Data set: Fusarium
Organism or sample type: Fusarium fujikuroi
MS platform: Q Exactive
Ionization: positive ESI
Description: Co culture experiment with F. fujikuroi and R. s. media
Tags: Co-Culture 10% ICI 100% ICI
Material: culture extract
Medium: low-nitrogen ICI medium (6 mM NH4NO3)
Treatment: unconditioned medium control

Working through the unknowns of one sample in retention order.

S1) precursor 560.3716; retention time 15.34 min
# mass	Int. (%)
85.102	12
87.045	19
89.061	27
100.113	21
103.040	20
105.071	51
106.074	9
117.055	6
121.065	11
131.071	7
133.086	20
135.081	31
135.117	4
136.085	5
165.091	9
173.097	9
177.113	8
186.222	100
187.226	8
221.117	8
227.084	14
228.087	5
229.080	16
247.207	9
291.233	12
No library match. No formula scored well. Small ions: 135.081 C9H11O+, 133.086 C6H13O3+, 105.071 C8H9+, 103.040 C4H7O3+, 100.113 C6H14N+, 89.061 C4H9O2+, 87.045 C4H7O2+, 85.102 C6H13+.

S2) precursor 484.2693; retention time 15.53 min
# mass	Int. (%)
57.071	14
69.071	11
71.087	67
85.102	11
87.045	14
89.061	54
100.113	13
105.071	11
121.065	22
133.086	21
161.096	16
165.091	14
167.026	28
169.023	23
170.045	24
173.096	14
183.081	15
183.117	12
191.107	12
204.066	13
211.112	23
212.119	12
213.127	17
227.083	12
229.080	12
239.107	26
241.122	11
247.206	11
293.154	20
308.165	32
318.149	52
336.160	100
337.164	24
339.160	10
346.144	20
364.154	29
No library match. No formula scored well. Small ions: 133.086 C6H13O3+, 121.065 C8H9O+, 105.071 C8H9+, 100.113 C6H14N+, 89.061 C4H9O2+, 87.045 C4H7O2+, 85.102 C6H13+.

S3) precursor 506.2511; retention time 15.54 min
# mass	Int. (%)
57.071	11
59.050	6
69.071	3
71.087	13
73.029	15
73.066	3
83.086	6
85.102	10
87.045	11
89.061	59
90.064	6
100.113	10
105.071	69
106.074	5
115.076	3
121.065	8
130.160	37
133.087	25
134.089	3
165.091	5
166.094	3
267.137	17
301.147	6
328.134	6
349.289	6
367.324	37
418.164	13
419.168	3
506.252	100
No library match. No formula scored well. Small ions: 133.087 C6H13O3+, 130.160 C8H20N+, 105.071 C8H9+, 100.113 C6H14N+, 89.061 C4H9O2+, 87.045 C4H7O2+, 73.029 C3H5O2+, 71.087 C5H11+.

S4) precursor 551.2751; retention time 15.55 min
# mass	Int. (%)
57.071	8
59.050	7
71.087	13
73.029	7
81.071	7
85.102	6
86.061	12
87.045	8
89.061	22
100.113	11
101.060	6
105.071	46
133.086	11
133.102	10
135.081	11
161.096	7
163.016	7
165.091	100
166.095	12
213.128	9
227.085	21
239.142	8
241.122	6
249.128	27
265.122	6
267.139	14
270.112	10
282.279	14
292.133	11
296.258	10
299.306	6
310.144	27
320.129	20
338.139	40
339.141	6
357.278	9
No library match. Ranked ion formulas (unconfirmed): C31H39N2O7+, score 0.27. Small ions: 135.081 C9H11O+, 133.102 C10H13+, 133.086 C6H13O3+, 105.071 C8H9+, 100.113 C6H14N+, 89.061 C4H9O2+, 86.061 C4H8NO+, 71.087 C5H11+.

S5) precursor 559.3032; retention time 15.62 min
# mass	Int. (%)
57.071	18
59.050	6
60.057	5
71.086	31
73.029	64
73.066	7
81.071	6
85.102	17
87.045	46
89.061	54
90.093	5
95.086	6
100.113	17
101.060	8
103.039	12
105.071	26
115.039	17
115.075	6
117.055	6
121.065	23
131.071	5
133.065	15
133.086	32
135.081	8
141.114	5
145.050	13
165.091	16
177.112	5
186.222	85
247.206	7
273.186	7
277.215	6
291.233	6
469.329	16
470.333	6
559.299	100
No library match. No formula scored well. Small ions: 121.065 C8H9O+, 115.039 C5H7O3+, 105.071 C8H9+, 89.061 C4H9O2+, 87.045 C4H7O2+, 85.102 C6H13+, 71.086 C5H11+, 57.071 C4H9+.

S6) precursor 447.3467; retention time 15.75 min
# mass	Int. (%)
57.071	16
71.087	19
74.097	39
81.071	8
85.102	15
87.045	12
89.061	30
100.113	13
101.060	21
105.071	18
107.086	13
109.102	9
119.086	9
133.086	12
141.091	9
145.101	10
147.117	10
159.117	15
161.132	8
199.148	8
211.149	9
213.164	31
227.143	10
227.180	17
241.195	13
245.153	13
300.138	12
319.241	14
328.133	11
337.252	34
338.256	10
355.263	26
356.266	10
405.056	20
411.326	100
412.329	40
[M+H-H2O]+ of C28H48O5; a weak lead is CC(CCC(=O)OC(C)(C)C)C1CCC2C3C(O)CC4CC(O)CCC4(C)C3CC(O)C12C or something close to it. Likely class: Steroids and steroid derivatives.
Chance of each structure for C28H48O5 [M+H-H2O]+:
  CC(CCC(=O)OC(C)(C)C)C1CCC2C3C(O)CC4CC(O)CCC4(C)C3CC(O)C12C, p=0.29
  CC(C)COC(=O)CCC(C)C1CCC2C3C(O)CC4CC(O)CCC4(C)C3CC(O)C12C, p=0.03
  not listed, p=0.68

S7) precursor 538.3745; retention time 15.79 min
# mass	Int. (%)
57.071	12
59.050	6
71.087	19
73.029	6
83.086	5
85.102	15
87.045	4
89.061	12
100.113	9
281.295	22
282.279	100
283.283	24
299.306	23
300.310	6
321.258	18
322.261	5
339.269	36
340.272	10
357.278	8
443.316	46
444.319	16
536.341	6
Ion formula probably C30H52NO7+. A better scan would help confirm this.

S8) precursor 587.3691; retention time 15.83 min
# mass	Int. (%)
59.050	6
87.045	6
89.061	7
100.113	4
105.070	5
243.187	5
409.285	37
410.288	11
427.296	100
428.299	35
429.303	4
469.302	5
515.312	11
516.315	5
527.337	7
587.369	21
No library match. No formula scored well. Small ions: 89.061 C4H9O2+, 87.045 C4H7O2+.

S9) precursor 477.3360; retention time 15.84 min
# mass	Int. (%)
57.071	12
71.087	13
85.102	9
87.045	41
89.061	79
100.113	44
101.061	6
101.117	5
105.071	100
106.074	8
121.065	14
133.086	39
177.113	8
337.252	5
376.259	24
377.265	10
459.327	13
Main product ions: 459.327 C32H43O2+, 121.065 C8H9O+, 105.071 C8H9+, 87.045 C4H7O2+. Ion C32H45O3+, likely [M+H-2H2O]+ of C32H48O5; structure open.
Chance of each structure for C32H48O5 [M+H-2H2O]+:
  Cc1ccc(COC(=O)CCC(C)C2CCC3C4C(O)CC5CC(O)CCC5(C)C4CC(O)C23C)cc1, p=0.15
  CC(CCC(=O)OCCc1ccccc1)C1CCC2C3C(O)CC4CC(O)CCC4(C)C3CC(O)C12C (in silico), p=0.07
  not listed, p=0.78

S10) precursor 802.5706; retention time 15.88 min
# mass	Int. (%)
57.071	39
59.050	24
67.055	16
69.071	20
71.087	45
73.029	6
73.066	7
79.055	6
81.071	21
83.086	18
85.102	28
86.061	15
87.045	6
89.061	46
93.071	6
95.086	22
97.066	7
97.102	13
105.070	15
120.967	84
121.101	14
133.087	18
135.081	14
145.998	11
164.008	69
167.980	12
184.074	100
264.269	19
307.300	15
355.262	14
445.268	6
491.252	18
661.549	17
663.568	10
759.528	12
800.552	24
Main product ions: 164.008 C2H8NNaO4P+, 95.086 C7H11+, 85.102 C6H13+, 71.087 C5H11+, 59.050 C3H7O+, 57.071 C4H9+. Ion formula probably C45H82NNaO7P+.

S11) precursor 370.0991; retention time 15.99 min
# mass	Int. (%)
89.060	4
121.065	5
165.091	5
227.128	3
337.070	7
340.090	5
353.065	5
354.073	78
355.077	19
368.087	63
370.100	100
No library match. No formula scored well. Small ions: 121.065 C8H9O+, 89.060 C4H9O2+.

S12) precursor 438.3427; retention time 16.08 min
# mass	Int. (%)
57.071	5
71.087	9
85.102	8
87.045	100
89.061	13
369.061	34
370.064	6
Fragments: 89.061 C4H9O2+, 87.045 C4H7O2+, 85.102 C6H13+, 71.087 C5H11+. [M+NH4]+ of C22H44O7; a weak lead is CCCCCCCCCCOCCOCCOCCOCCOCCOC(C)=O or something close to it.
Chance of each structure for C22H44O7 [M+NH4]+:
  CCCCCCCCCCOCCOCCOCCOCCOCCOC(C)=O, p=0.65
  not listed, p=0.35

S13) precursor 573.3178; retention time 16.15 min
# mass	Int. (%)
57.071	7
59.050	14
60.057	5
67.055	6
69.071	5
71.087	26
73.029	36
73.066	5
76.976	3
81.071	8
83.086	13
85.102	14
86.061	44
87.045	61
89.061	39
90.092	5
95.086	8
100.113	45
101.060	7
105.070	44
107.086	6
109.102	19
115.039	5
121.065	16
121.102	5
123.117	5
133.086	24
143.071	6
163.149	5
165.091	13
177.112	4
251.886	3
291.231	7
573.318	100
Ion C34H46NaO6+, likely [M+Na]+ of C34H46O6; structure open. This ion alone may not settle the call.

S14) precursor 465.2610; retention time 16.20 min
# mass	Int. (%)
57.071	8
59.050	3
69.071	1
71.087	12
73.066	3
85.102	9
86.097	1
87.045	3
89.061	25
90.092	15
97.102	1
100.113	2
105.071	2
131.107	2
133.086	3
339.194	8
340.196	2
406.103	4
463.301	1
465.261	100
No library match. No formula scored well. Small ions: 131.107 C7H15O2+, 100.113 C6H14N+, 90.092 C4H12NO+, 89.061 C4H9O2+, 87.045 C4H7O2+, 85.102 C6H13+, 73.066 C4H9O+, 71.087 C5H11+.

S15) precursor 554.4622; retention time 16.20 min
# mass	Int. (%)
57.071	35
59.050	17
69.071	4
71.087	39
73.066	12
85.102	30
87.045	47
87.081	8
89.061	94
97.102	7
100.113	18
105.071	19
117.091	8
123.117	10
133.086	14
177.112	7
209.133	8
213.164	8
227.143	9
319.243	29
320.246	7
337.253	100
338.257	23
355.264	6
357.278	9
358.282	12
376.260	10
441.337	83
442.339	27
Main product ions: 87.045 C4H7O2+, 71.087 C5H11+, 57.071 C4H9+. Ion C29H64NO8+, likely [M+NH4]+ of C29H60O8; structure open.
Chance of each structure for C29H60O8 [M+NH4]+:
  CCCCCCCCCCCCCCCOCCOCCOCCOCCOCCOCCOCCO, p=0.29
  CCCCCCCCOCCOCCOCCOCCOCCOCCOCCOCCCCCCC, p=0.04
  CCCCCCCCCCCCOCCOCCOCCOCCOCCCCCOCCOCCO, p=0.04
  not listed, p=0.63

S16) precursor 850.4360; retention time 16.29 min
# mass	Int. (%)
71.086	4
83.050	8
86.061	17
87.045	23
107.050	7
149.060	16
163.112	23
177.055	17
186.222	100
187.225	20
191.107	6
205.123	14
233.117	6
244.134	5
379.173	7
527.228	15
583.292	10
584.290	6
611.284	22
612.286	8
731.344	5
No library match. No formula scored well. Small ions: 107.050 C7H7O+, 87.045 C4H7O2+, 86.061 C4H8NO+, 83.050 C5H7O+.
